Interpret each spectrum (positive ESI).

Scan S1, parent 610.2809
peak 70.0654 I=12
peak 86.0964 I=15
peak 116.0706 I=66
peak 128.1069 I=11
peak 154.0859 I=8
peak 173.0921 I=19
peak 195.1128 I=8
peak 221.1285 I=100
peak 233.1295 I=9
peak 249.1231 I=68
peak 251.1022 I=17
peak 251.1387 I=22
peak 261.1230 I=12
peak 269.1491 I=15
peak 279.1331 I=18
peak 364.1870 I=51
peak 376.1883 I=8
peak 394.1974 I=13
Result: Low-mass fragments fit 173.0921 C7H13N2O3+, 128.1069 C7H14NO+, 116.0706 C5H10NO2+, 86.0964 C5H12N+, 70.0654 C4H8N+. Eluted at 41 s.

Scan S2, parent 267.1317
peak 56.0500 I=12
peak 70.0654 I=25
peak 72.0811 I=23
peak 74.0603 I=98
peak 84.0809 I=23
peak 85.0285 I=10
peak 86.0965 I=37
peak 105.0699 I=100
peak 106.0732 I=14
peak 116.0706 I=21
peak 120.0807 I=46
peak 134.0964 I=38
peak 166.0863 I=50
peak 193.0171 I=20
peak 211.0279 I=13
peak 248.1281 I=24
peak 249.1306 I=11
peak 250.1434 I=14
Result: Low-mass fragments fit 116.0706 C5H10NO2+, 86.0965 C5H12N+, 85.0285 C4H5O2+, 84.0809 C5H10N+, 74.0603 C3H8NO+, 72.0811 C4H10N+, 70.0654 C4H8N+, 56.0500 C3H6N+. Eluted at 43 s.

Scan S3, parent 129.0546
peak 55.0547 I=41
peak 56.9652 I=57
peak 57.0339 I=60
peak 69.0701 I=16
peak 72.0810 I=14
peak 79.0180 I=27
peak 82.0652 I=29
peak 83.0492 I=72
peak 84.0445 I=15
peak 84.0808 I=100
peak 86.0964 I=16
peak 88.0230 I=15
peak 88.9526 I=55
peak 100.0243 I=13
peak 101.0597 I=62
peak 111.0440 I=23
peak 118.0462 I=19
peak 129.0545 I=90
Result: Losses from the precursor: H2O to 111.0440, CO to 101.0597, CH2O2 to 83.0492, C2H2O3 to 55.0547. Low-mass fragments fit 111.0440 C6H7O2+, 101.0597 C5H9O2+, 84.0445 C4H6NO+, 83.0492 C5H7O+, 69.0701 C5H9+, 57.0339 C3H5O+, 55.0547 C4H7+. Eluted at 44 s.

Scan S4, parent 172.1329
peak 56.9652 I=17
peak 69.0702 I=19 (C5H9+)
peak 70.0654 I=42 (C4H8N+)
peak 72.0810 I=48 (C4H10N+)
peak 84.0809 I=60 (C5H10N+)
peak 84.9597 I=43
peak 86.0965 I=49 (C5H12N+)
peak 98.0964 I=60 (C6H12N+)
peak 116.0706 I=42 (C5H10NO2+)
peak 126.0912 I=30 (C7H12NO+)
peak 129.1021 I=23
peak 130.0863 I=21 (C6H12NO2+)
peak 138.0494 I=35
peak 144.1019 I=32 (C7H14NO2+)
peak 148.9770 I=25
peak 150.0144 I=17
peak 154.1225 I=16 (C9H16NO+)
peak 172.1331 I=100 (C9H18NO2+ (precursor))
Result: Likely formula C9H17NO2 ([M+H]+, ion C9H18NO2+). Confidence 0.80. Eluted at 45 s.

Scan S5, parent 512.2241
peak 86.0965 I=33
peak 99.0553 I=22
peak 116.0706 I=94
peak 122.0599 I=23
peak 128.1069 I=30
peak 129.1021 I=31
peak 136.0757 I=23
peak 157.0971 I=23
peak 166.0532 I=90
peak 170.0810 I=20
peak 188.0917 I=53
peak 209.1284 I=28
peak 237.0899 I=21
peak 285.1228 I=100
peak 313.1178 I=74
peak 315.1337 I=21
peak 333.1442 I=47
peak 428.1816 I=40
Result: Low-mass fragments fit 170.0810 C8H12NO3+, 157.0971 C7H13N2O2+, 136.0757 C8H10NO+, 129.1021 C6H13N2O+, 128.1069 C7H14NO+, 122.0599 C7H8NO+, 116.0706 C5H10NO2+, 99.0553 C4H7N2O+, 86.0965 C5H12N+. Eluted at 42 s.

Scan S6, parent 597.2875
peak 70.0654 I=100 (C4H8N+)
peak 86.0965 I=40 (C5H12N+)
peak 112.0868 I=36 (C5H10N3+)
peak 116.0706 I=69 (C5H10NO2+)
peak 125.0709 I=22 (C6H9N2O+)
peak 136.0764 I=13 (C8H10NO+)
peak 140.0816 I=38 (C6H10N3O+)
peak 199.1806 I=16 (C11H23N2O+)
peak 214.1081 I=12
peak 227.1754 I=13 (C12H23N2O2+)
peak 231.1129 I=36 (C13H15N2O2+)
peak 232.1175 I=40 (C10H18NO5+)
peak 259.1069 I=19 (C14H15N2O3+)
peak 275.1490 I=13
peak 435.1857 I=42 (C20H27N4O7+)
peak 435.2485 I=16
peak 477.2490 I=15 (C24H35N3O7+•)
peak 597.2879 I=98 (C26H41N6O10+ (precursor))
Result: Likely formula C26H40N6O10 ([M+H]+, ion C26H41N6O10+). Likely class: Carboxylic acids and derivatives. Confidence 0.88. Eluted at 41 s.

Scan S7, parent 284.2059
peak 89.0597 I=24 (C4H9O2+)
peak 105.0698 I=40 (C8H9+)
peak 110.0712 I=11
peak 133.0858 I=19
peak 134.0964 I=21
peak 177.1120 I=3
peak 200.1068 I=6
peak 212.1185 I=5
peak 239.1488 I=28 (C10H23O6+)
peak 248.1278 I=17
peak 257.1396 I=3
peak 266.1382 I=100
peak 267.1418 I=10
Result: The ion is C12H30NO6+. A better scan would help confirm this. Confidence 0.90. Eluted at 42 s.

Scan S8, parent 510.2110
peak 86.0964 I=52 (C5H12N+)
peak 104.0527 I=29 (C4H10NS+)
peak 116.0705 I=100 (C5H10NO2+)
peak 128.1069 I=53 (C7H14NO+)
peak 157.0971 I=16 (C7H13N2O2+)
peak 200.0917 I=16 (C9H14NO4+)
peak 217.0818 I=16 (C8H13N2O5+)
peak 239.0833 I=18
peak 247.1107 I=33
peak 267.0792 I=24
peak 283.1071 I=35
peak 297.0895 I=24
peak 311.1050 I=33
peak 313.1210 I=29 (C14H21N2O4S+)
peak 315.0999 I=15 (C13H19N2O5S+)
peak 331.1318 I=24 (C14H23N2O5S+)
peak 341.1165 I=19
peak 426.1689 I=31 (C19H28N3O6S+)
Result: Likely formula C20H35N3O10S ([M+H]+, ion C20H36N3O10S+). Confidence 0.83. Eluted at 46 s.
Ranked candidates for C20H35N3O10S [M+H]+: CSCCC(NC(=O)C(NCC(=O)C(O)C(O)C(O)CO)C(C)O)C(=O)N1CCCC1C(=O)O (in silico): 15% | not listed: 85%

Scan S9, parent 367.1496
peak 86.0965 I=31 (C5H12N+)
peak 110.0712 I=41
peak 120.0808 I=27 (C8H10N+)
peak 130.0651 I=30 (C9H8N+)
peak 144.0808 I=51 (C10H10N+)
peak 146.0599 I=36 (C9H8NO+)
peak 156.0808 I=46 (C11H10N+)
peak 188.0705 I=100 (C11H10NO2+)
peak 202.0862 I=27 (C12H12NO2+)
peak 229.0971 I=91 (C13H13N2O2+)
peak 230.0810 I=49 (C13H12NO3+)
peak 247.1075 I=27 (C13H15N2O3+)
peak 251.1499 I=38
peak 252.0725 I=34
peak 258.1120 I=36 (C15H16NO3+)
peak 276.1227 I=29 (C15H18NO4+)
peak 332.1120 I=47 (C17H18NO6+)
peak 349.1393 I=35 (C17H21N2O6+)
Result: [M+H]+ of C17H22N2O7; best candidate, uncertain: Tryptophan 2-C-mannoside, NC(Cc1c(C2OC(CO)C(O)C(O)C2O)[nH]c2ccccc12)C(=O)O. Confidence 0.51. Eluted at 42 s.
Ranked candidates for C17H22N2O7 [M+H]+: Tryptophan 2-C-mannoside, NC(Cc1c(C2OC(CO)C(O)C(O)C2O)[nH]c2ccccc12)C(=O)O: 51% | 1-beta-D-Glucopyranosyl-L-tryptophan, NC(Cc1cn(C2OC(CO)C(O)C(O)C2O)c2ccccc12)C(=O)O: 12% | O=C(O)C1Cc2c([nH]c3ccccc23)C(C(O)C(O)C(O)C(O)CO)N1: 7% | NC(Cc1c[nH]c2ccccc12)C(=O)OC1C(O)OC(CO)C(O)C1O: 3% | not listed: 27%

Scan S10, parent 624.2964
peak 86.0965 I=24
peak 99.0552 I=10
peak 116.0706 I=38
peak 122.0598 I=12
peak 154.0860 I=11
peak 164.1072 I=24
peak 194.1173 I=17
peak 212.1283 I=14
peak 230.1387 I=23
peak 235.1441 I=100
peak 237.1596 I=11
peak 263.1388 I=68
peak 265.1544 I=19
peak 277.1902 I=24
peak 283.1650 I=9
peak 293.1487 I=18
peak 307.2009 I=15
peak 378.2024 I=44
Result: Low-mass fragments fit 164.1072 C10H14NO+, 154.0860 C8H12NO2+, 122.0598 C7H8NO+, 116.0706 C5H10NO2+, 99.0552 C4H7N2O+, 86.0965 C5H12N+. Eluted at 45 s.

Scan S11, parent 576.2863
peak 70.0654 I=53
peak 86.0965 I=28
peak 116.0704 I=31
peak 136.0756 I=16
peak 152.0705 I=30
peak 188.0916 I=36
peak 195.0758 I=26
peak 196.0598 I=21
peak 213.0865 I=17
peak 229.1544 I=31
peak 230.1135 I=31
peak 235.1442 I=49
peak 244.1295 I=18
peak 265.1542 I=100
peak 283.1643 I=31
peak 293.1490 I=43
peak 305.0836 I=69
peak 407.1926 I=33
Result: Low-mass fragments fit 152.0705 C8H10NO2+, 136.0756 C8H10NO+, 116.0704 C5H10NO2+, 86.0965 C5H12N+, 70.0654 C4H8N+. Eluted at 46 s.

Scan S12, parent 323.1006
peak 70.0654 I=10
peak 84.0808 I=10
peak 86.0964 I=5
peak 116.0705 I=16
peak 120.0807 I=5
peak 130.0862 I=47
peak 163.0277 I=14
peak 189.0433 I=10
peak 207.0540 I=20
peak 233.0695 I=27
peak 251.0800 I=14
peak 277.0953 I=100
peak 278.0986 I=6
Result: Losses from the precursor: CH2O2 to 277.0953. Low-mass fragments fit 130.0862 C6H12NO2+, 120.0807 C8H10N+, 116.0705 C5H10NO2+, 86.0964 C5H12N+, 84.0808 C5H10N+, 70.0654 C4H8N+. Eluted at 43 s.

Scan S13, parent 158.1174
peak 55.9348 I=27
peak 70.0654 I=22 (C4H8N+)
peak 72.0810 I=17 (C4H10N+)
peak 84.0808 I=24 (C5H10N+)
peak 86.0601 I=31 (C4H8NO+)
peak 86.0965 I=100 (C5H12N+)
peak 87.0679 I=16
peak 97.0076 I=23
peak 98.0964 I=38 (C6H12N+)
peak 106.9919 I=26
peak 112.1120 I=20 (C7H14N+)
peak 125.0025 I=65
peak 128.9507 I=30
peak 132.0807 I=17
peak 140.1069 I=17 (C8H14NO+)
peak 142.1226 I=44
peak 146.9613 I=22
peak 158.1176 I=47 (C8H16NO2+ (precursor))
Result: Likely formula C8H15NO2 ([M+H]+, ion C8H16NO2+). Confidence 0.80. Eluted at 44 s.

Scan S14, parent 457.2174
peak 70.0654 I=14 (C4H8N+)
peak 86.0965 I=51 (C5H12N+)
peak 116.0705 I=14 (C5H10NO2+)
peak 120.0808 I=13 (C8H10N+)
peak 147.0763 I=15 (C5H11N2O3+)
peak 164.1069 I=44 (C10H14NO+)
peak 188.0705 I=29 (C11H10NO2+)
peak 196.1329 I=16 (C11H18NO2+)
peak 211.1439 I=31 (C11H19N2O2+)
peak 212.1280 I=16 (C11H18NO3+)
peak 230.1383 I=24 (C11H20NO4+)
peak 260.0912 I=24
peak 270.1920 I=100
peak 271.1950 I=21
peak 295.1649 I=12 (C15H23N2O4+)
peak 373.1757 I=93 (C20H25N2O5+)
peak 403.1874 I=14 (C21H27N2O6+)
peak 421.1985 I=26 (C21H29N2O7+)
Result: Likely formula C21H32N2O9 ([M+H]+, ion C21H33N2O9+). Confidence 0.75. Eluted at 41 s.

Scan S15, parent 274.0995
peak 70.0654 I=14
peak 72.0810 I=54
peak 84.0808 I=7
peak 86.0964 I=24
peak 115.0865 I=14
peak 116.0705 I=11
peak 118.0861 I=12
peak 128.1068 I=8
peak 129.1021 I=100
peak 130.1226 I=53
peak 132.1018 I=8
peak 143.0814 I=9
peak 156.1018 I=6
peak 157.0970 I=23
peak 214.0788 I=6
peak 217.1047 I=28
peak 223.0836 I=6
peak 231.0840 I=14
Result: Low-mass fragments fit 143.0814 C6H11N2O2+, 118.0861 C5H12NO2+, 116.0705 C5H10NO2+, 115.0865 C5H11N2O+, 84.0808 C5H10N+, 72.0810 C4H10N+, 70.0654 C4H8N+. Eluted at 45 s.

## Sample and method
Organism: Homo sapiens
Instrument: Q Exactive
Study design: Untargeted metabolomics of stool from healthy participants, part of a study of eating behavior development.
This injection: clinical group: healthy; method: C18 RP-UHPLC, Q Exactive, positive mode; material: stool; extract: ethanol-water (9:1)
Study: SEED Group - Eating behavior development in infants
